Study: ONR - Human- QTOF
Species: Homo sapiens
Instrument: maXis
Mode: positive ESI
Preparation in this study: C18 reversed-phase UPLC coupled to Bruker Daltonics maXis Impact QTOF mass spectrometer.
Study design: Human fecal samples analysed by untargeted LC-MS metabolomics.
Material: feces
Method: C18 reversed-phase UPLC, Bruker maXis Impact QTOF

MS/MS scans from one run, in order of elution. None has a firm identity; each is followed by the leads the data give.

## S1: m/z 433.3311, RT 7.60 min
0-10%	85.0641, 107.0840, 113.0578, 121.1003, 133.0997, 145.0994 [C11H13+], 159.1152 [C12H15+], 162.1341, 173.1307 [C13H17+], 199.1467, 257.2180, 275.2271, 357.2776, 416.3234, 433.3325
10-50%	147.1158 [C11H15+], 161.1314 [C12H17+], 256.2131, 274.2234, 415.3202
50-100%	255.2096 [C19H27+], 273.2203 [C19H29O+]
Interpretation: [M+H]+ of C27H44O4; a weak lead is Barbourgenin, CC1C2C(CC3C4CCC5CC(O)CCC5(C)C4CCC32C)OC12CCC(CO)CO2 or something close to it.

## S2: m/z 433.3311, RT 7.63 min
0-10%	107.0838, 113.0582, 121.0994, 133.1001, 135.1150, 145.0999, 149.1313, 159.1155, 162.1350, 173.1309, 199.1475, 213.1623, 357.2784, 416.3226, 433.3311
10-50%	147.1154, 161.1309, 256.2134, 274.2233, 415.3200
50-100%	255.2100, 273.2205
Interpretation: The ion is C27H45O4+. A better scan would help confirm this.

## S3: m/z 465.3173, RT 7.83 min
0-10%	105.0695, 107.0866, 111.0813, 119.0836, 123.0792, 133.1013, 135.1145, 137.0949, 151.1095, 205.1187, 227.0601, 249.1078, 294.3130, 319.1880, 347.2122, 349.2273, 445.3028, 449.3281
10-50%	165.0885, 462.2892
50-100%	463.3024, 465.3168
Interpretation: Fragments with one fitting formula: 137.0949 C9H13O+, 119.0836 C9H11+, 105.0695 C8H9+.

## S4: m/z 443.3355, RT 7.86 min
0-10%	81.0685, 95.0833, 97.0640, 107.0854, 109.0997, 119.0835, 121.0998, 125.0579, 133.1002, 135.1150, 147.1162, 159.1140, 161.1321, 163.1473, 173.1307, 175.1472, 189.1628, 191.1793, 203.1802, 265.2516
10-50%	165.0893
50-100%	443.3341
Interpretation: Candidate ion formulas, none certain: C25H47O6+ (score 0.51, explains 76%). Top candidate: [M+H]+ of C25H46O6. Assuming C25H47O6+: assigned ions: 265.2516 C18H33O+, 189.1628 C14H21+, 175.1472 C13H19+, 173.1307 C13H17+, 165.0893 C10H13O2+, 163.1473 C12H19+, 147.1162 C11H15+, 135.1150 C10H15+, 133.1002 C10H13+, 125.0579 C7H9O2+, 121.0998 C9H13+, 119.0835 C9H11+, 109.0997 C8H13+, 107.0854 C8H11+, 97.0640 C6H9O+, 81.0685 C6H9+.

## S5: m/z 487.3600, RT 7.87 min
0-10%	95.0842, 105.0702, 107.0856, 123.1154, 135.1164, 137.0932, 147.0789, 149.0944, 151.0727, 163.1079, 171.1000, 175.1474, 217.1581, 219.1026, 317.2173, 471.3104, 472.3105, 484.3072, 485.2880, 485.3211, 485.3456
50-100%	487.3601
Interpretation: Fragments with one fitting formula: 135.1164 C10H15+, 123.1154 C9H15+, 95.0842 C7H11+.

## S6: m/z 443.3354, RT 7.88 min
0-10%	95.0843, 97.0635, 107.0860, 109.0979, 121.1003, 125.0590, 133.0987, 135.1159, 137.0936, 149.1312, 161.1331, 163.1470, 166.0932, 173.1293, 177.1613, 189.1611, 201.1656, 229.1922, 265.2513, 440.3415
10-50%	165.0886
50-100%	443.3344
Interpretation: Fragments with one fitting formula: 163.1470 C12H19+, 149.1312 C11H17+, 135.1159 C10H15+, 125.0590 C7H9O2+, 121.1003 C9H13+, 95.0843 C7H11+.

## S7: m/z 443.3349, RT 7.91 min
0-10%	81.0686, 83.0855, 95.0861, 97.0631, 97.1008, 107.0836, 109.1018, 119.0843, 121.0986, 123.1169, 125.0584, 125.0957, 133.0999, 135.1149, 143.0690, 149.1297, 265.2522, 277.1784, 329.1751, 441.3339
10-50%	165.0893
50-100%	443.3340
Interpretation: Candidate ion formulas, none certain: C25H47O6+ (score 0.30, explains 59%). Fragments with one fitting formula: 135.1149 C10H15+, 133.0999 C10H13+, 125.0957 C8H13O+, 119.0843 C9H11+, 97.1008 C7H13+, 83.0855 C6H11+, 81.0686 C6H9+.

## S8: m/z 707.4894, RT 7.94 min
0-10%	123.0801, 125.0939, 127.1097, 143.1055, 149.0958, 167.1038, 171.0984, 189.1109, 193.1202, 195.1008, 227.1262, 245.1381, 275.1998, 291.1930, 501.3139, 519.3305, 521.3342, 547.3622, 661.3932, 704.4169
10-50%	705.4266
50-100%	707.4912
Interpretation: Fragments with one fitting formula: 143.1055 C8H15O2+, 123.0801 C8H11O+.

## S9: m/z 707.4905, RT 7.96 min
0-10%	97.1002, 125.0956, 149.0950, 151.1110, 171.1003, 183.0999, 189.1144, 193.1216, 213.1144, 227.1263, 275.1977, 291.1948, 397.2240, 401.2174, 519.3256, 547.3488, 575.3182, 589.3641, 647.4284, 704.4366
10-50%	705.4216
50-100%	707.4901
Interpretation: Fragments with one fitting formula: 171.1003 C9H15O3+, 151.1110 C10H15O+, 149.0950 C10H13O+, 125.0956 C8H13O+, 97.1002 C7H13+.

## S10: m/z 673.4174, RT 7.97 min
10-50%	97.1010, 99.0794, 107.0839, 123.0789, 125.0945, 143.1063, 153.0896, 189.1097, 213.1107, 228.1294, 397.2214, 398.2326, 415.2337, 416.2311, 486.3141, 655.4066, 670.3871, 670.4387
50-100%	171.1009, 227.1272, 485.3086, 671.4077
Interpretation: Fragments with one fitting formula: 171.1009 C9H15O3+, 107.0839 C8H11+, 97.1010 C7H13+.

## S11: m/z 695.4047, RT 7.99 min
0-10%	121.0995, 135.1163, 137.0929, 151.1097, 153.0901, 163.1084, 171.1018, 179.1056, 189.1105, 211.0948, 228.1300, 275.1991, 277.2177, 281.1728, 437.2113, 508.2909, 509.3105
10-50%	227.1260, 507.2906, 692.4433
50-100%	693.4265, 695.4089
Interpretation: Fragments with one fitting formula: 135.1163 C10H15+, 121.0995 C9H13+.

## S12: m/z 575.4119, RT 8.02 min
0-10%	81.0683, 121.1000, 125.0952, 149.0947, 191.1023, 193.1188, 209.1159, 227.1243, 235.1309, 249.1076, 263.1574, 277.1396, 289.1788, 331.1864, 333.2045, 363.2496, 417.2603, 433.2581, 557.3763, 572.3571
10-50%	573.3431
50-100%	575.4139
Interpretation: Fragments with one fitting formula: 125.0952 C8H13O+, 121.1000 C9H13+, 81.0683 C6H9+.

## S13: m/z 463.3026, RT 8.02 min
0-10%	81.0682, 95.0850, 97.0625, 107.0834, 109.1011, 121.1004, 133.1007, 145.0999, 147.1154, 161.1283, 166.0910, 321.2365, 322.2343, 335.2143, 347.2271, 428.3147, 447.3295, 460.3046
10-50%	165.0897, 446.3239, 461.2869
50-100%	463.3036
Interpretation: Fragments with one fitting formula: 147.1154 C11H15+, 145.0999 C11H13+, 133.1007 C10H13+, 121.1004 C9H13+, 109.1011 C8H13+, 95.0850 C7H11+, 81.0682 C6H9+.

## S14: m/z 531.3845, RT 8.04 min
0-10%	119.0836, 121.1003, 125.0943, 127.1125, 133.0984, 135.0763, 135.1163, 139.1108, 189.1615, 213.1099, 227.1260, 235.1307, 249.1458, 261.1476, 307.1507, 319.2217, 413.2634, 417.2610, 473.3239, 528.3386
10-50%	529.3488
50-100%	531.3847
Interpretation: Fragments with one fitting formula: 139.1108 C9H15O+, 135.1163 C10H15+, 121.1003 C9H13+, 119.0836 C9H11+.

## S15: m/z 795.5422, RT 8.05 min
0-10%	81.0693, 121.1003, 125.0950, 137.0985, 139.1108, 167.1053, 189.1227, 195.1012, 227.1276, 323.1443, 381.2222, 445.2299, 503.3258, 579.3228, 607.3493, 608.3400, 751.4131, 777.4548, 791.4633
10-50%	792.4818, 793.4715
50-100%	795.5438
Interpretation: Fragments with one fitting formula: 139.1108 C9H15O+, 121.1003 C9H13+, 81.0693 C6H9+.

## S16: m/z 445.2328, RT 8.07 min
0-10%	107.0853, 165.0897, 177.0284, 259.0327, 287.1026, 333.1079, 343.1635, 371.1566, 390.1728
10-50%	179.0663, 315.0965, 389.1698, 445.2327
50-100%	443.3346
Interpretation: The ion is C20H39NaO7P+. This ion alone may not settle the call. Some main peaks are unassigned, so the spectrum may be mixed.

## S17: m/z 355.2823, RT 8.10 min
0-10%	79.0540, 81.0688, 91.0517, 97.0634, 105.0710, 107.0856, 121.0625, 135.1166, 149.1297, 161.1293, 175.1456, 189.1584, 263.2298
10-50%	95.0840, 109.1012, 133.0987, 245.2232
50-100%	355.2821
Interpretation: Best ion formula, uncertain: C21H39O4+.

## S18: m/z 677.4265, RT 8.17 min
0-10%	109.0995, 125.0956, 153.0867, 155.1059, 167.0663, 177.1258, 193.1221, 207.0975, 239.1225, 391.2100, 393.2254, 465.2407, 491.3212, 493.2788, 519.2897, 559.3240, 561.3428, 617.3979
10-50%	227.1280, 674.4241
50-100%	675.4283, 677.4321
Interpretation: Fragments with one fitting formula: 155.1059 C9H15O2+, 125.0956 C8H13O+, 109.0995 C8H13+.

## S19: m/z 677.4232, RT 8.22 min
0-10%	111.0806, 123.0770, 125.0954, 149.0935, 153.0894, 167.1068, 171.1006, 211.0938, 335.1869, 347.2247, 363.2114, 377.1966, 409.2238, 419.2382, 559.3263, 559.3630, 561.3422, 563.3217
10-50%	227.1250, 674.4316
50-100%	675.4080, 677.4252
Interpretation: Fragments with one fitting formula: 171.1006 C9H15O3+, 125.0954 C8H13O+.

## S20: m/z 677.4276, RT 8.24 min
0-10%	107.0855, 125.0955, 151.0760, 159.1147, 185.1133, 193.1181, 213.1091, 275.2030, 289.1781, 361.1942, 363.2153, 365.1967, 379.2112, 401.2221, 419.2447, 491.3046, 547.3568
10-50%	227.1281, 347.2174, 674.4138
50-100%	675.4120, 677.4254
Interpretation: Fragments with one fitting formula: 159.1147 C12H15+, 125.0955 C8H13O+.

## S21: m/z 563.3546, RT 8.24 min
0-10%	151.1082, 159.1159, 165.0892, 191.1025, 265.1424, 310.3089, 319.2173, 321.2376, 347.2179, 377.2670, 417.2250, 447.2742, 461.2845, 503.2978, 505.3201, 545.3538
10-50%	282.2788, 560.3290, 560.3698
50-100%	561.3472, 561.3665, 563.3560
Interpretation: Fragments with one fitting formula: 159.1159 C12H15+.

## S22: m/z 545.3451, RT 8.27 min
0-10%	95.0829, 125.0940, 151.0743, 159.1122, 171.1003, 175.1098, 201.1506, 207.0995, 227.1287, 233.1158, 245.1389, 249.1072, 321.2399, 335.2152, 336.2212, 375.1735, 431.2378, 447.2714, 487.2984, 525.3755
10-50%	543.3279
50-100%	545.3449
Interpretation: Best ion formula, uncertain: C32H49O7+. A better scan would help confirm this.
